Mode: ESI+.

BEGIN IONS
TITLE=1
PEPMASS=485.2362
485.2368 999 C22H38NaO10+ precursor
413.1774 26 C18H30NaO9+ (loss of C4H8O)
267.1203 85 C12H20NaO5+
245.1383 29 C12H21O5+
241.1048 239 C10H18NaO5+
209.1167 31 C12H17O3+
191.1066 31 C12H15O2+
173.0815 37 C8H13O4+
163.1119 31 C11H15O+
155.0705 69 C8H11O3+
153.0549 15 C8H9O3+
151.0757 23 C9H11O2+
149.0964 17 C10H13O+
145.1013 51 C11H13+
133.0861 70 C6H13O3+
123.0807 20 C8H11O+
121.1013 23 C9H13+
119.0856 15 C9H11+
111.0444 26 C6H7O2+
109.0650 16 C7H9O+
99.0806 22 C6H11O+
99.0442 45 C5H7O2+
95.0858 17 C7H11+
93.0702 17 C7H9+
89.0599 110 C4H9O2+
87.0442 19 C4H7O2+
83.0494 16 C5H7O+
81.0701 25 C6H9+
END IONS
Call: C22H38NaO10+; most likely C22H38O10 as [M+Na]+. No structure assigned. Another ion of the same compound would help confirm this. RT = 439 s

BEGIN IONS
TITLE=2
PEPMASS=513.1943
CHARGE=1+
513.1945 999 C22H34NaO12+ precursor
385.1476 8
367.1365 144 C16H24NaO8+
345.1549 9
341.1209 410 C14H22NaO8+
217.1067 9
213.0734 11
199.0963 6
195.0629 54 C8H12NaO4+
173.0809 94 C8H13O4+
169.0472 95 C6H10NaO4+
155.0703 40 C8H11O3+
129.0546 5
111.0441 18 C6H7O2+
101.0598 5
89.0598 5
83.0494 8
END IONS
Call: C22H34NaO12+; most likely C22H34O12 as [M+Na]+. No structure assigned. Class: Carboxylic acids and derivatives. RT = 439 s.
Candidates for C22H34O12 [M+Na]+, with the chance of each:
- O=C(O)CCCCC(=O)OCCOC(=O)CCCCC(=O)OCCOC(=O)CCCCC(=O)O (in silico) 13%
- none of these 87%

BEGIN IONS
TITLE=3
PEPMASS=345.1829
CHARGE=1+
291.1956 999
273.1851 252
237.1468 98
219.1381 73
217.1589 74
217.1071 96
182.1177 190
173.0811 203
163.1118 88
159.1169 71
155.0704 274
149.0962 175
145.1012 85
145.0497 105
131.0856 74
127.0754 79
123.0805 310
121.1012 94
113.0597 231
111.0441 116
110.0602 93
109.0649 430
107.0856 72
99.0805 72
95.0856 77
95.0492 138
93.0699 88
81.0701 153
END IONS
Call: By mass alone: 173.0811 C8H13O4+, 163.1118 C11H15O+, 159.1169 C12H15+, 155.0704 C8H11O3+, 149.0962 C10H13O+, 145.1012 C11H13+, 145.0497 C6H9O4+, 131.0856 C10H11+, 127.0754 C7H11O2+, 123.0805 C8H11O+, 121.1012 C9H13+, 113.0597 C6H9O2+, 111.0441 C6H7O2+, 110.0602 C6H8NO+, 109.0649 C7H9O+, 107.0856 C8H11+, 99.0805 C6H11O+, 95.0856 C7H11+, 95.0492 C6H7O+, 93.0699 C7H9+, 81.0701 C6H9+. Formula candidates: C18H30ClO4+ 0.09. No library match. RT = 439 s

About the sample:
Source given for the study: environmental samples
Mass spectrometer: Q Exactive
Study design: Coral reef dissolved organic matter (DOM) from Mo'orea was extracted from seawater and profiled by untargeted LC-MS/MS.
Material: seawater DOM (PPL extract)
Method: Q Exactive LC-MS/MS, PPL extract
Setting: coral reef, Mo'orea
Study: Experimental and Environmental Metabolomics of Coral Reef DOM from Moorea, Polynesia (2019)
